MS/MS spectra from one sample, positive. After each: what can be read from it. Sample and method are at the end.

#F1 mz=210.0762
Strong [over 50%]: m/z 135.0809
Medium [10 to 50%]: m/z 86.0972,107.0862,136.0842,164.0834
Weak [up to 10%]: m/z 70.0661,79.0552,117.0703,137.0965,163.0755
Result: Fragment formulas: 135.0809 C9H11O+, 117.0703 C9H9+, 107.0862 C8H11+, 79.0552 C6H7+. Best ion formula, uncertain: C10H12NO4+. Eluted at 7.7 min.

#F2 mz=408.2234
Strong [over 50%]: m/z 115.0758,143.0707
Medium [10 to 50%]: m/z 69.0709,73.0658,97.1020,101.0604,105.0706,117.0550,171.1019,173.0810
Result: Fragments: 115.0758 C6H11O2+, 101.0604 C5H9O2+. Ion C18H34NO9+, likely [M+NH4]+ of C18H30O9; structure open. Eluted at 7.7 min.

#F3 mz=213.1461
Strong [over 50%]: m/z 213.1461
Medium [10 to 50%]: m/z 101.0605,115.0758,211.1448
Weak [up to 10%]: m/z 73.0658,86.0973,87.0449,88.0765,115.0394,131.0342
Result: Low-mass fragments fit 73.0658 C4H9O+. Formula: undetermined. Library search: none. Eluted at 7.7 min.

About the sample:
Species: Fusarium fujikuroi
Acquired on: Q Exactive
Study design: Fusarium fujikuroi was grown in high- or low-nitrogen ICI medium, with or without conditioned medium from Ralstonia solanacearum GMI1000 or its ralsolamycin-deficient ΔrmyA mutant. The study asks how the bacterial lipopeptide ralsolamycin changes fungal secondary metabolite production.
This injection: material: culture extract; medium: high-nitrogen ICI medium (60 mM NH4NO3); treatment: conditioned medium of R. solanacearum ΔrmyA mutant (no ralsolamycin)
Project: Fusarium
